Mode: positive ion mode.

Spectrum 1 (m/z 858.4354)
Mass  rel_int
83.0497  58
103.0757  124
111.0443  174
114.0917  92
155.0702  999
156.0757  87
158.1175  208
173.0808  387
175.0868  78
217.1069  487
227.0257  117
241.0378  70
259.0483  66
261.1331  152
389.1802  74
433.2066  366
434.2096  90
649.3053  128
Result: Tentative composition C38H68NO20+. Retention 4.7 min.
Peak assignments: 649.3053 C30H49O15+; 389.1802 C18H29O9+; 261.1331 C12H21O6+; 217.1069 C10H17O5+; 158.1175 C8H16NO2+; 111.0443 C6H7O2+; 103.0757 C5H11O2+; 83.0497 C5H7O+

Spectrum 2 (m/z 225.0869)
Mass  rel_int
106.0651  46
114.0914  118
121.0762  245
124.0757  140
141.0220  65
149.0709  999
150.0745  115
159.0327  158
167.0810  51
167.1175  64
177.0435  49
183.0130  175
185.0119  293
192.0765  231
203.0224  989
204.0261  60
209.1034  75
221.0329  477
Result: C10H13N2O4+; most likely C10H12N2O4 as [M+H]+. No structure assigned. Much of the strong signal is not assigned to this ion. Retention 0.7 min.

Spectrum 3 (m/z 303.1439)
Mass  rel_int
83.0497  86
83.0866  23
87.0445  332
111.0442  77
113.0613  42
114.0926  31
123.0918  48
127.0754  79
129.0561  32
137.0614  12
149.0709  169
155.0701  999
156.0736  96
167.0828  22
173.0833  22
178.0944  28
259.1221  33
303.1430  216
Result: Formula candidates: C15H19N4O3+ (86% of fragment height). Fragments with one fitting formula: 87.0445 C4H7O2+. Retention 4.5 min.

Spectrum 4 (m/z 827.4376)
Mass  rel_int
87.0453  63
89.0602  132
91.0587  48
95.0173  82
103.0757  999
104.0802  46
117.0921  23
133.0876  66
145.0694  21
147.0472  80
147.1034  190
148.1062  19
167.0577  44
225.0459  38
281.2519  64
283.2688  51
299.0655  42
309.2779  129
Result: Fragments with one fitting formula: 89.0602 C4H9O2+, 87.0453 C4H7O2+. Retention 10.7 min.

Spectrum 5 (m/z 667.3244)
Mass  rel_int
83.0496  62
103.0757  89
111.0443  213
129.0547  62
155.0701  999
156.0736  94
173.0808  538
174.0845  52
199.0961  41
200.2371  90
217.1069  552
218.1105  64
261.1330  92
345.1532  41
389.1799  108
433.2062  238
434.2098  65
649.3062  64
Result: C30H51O16+; most likely C30H50O16 as [M+H]+. No structure assigned. A better scan would help confirm this. Retention 4.2 min.
Peak assignments: 649.3062 C30H49O15+; 433.2062 C20H33O10+; 389.1799 C18H29O9+; 345.1532 C16H25O8+; 261.1330 C12H21O6+; 217.1069 C10H17O5+; 199.0961 C10H15O4+; 129.0547 C6H9O3+; 111.0443 C6H7O2+; 103.0757 C5H11O2+; 83.0496 C5H7O+

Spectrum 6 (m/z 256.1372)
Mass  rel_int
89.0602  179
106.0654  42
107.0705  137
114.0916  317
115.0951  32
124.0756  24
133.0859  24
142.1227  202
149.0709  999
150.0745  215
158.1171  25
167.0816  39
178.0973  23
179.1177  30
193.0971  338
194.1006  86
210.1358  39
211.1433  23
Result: Tentative composition C12H19N2O4+. What was isolated is the M+1 isotope of that ion. Retention 0.6 min.

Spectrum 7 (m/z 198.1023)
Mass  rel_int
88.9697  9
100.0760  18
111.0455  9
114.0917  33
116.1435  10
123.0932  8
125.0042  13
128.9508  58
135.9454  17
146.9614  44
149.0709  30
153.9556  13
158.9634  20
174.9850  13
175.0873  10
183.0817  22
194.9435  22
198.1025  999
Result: Fragments with one fitting formula: 123.0932 C7H11N2+. Retention 2.3 min.

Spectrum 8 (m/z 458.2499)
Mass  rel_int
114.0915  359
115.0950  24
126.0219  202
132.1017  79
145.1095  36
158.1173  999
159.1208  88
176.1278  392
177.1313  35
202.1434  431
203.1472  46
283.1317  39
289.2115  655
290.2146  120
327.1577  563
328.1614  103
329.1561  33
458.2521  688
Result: Formula candidates: C21H36N3O8+ (89% of fragment height). Retention 0.3 min.

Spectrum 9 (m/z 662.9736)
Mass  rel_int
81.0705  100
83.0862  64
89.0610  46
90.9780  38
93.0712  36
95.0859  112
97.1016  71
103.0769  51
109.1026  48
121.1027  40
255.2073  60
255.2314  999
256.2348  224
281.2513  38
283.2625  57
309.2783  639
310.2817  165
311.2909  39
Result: Fragments with one fitting formula: 97.1016 C7H13+, 83.0862 C6H11+, 81.0705 C6H9+. Retention 10.8 min.

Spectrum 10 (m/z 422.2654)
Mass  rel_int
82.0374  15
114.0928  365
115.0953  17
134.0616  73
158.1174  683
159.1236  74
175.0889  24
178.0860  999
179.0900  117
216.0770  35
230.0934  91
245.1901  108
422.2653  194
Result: Tentative composition C22H36N3O5+. Retention 1.1 min.
Peak assignments: 422.2653 precursor; 245.1901 C17H25O+; 230.0934 C12H12N3O2+; 178.0860 C10H12NO2+; 158.1174 C8H16NO2+; 134.0616 C8H8NO+; 114.0928 C6H12NO+

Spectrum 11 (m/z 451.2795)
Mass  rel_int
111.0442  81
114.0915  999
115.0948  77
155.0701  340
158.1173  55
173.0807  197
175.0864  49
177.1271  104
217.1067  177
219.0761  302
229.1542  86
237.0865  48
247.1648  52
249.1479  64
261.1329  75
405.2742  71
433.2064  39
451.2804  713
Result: C24H39N2O6+; most likely C24H38N2O6 as [M+H]+. No structure assigned. Retention 3.7 min.
Peak assignments: 451.2804 precursor; 405.2742 C23H37N2O4+; 261.1329 C12H21O6+; 249.1479 C15H21O3+; 247.1648 C11H23N2O4+; 237.0865 C11H13N2O4+; 229.1542 C11H21N2O3+; 219.0761 C11H11N2O3+; 217.1067 C10H17O5+; 177.1271 C12H17O+; 158.1173 C8H16NO2+; 114.0915 C6H12NO+; 111.0442 C6H7O2+

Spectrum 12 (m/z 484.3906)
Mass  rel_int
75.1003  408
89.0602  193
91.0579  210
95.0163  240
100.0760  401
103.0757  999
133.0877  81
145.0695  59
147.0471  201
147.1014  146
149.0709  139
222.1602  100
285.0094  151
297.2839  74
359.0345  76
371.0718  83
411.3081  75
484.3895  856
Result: Fragments with one fitting formula: 89.0602 C4H9O2+. Commonly read as 89.0602 (polyethylene glycol unit), though other structures fit. Retention 8.2 min.

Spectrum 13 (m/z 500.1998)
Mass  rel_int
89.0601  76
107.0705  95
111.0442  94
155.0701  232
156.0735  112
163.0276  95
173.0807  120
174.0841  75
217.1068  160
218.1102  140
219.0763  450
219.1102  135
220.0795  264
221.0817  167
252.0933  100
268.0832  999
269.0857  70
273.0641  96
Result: Fragments with one fitting formula: 107.0705 C4H11O3+, 89.0601 C4H9O2+. Retention 4.0 min.

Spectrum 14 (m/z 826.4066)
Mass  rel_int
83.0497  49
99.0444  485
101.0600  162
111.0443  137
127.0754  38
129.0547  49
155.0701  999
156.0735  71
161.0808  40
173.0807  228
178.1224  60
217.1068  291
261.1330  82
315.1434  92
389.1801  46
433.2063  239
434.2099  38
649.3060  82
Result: C37H64NO19+; most likely C37H60O19 as [M+NH4]+. No structure assigned. Retention 5.0 min.
Peak assignments: 649.3060 C30H49O15+; 389.1801 C18H29O9+; 315.1434 C15H23O7+; 261.1330 C12H21O6+; 217.1068 C10H17O5+; 178.1224 C11H16NO+; 161.0808 C7H13O4+; 129.0547 C6H9O3+; 111.0443 C6H7O2+; 101.0600 C5H9O2+; 99.0444 C5H7O2+; 83.0497 C5H7O+

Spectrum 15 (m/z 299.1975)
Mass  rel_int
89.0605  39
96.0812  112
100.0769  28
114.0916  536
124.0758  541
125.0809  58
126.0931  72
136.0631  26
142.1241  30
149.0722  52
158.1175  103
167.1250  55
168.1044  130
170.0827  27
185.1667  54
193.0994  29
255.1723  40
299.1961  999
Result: Formula candidates: C15H27N2O4+ (81% of fragment height). Fragments with one fitting formula: 126.0931 C7H12NO+, 89.0605 C4H9O2+. Retention 0.6 min.

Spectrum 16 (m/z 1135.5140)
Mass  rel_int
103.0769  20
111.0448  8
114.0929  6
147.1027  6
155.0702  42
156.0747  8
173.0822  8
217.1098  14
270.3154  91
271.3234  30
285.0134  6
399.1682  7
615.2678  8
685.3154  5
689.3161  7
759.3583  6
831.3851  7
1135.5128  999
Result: Fragments with one fitting formula: 114.0929 C6H12NO+, 103.0769 C5H11O2+. Retention 5.7 min.

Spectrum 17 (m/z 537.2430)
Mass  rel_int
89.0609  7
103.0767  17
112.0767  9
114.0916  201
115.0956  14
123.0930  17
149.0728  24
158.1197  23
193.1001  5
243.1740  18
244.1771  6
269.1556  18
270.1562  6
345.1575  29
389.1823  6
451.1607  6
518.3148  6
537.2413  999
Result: Fragments with one fitting formula: 158.1197 C8H16NO2+, 123.0930 C7H11N2+. Retention 2.9 min.

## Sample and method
Source: Homo sapiens
Mass spectrometer: Q Exactive
Study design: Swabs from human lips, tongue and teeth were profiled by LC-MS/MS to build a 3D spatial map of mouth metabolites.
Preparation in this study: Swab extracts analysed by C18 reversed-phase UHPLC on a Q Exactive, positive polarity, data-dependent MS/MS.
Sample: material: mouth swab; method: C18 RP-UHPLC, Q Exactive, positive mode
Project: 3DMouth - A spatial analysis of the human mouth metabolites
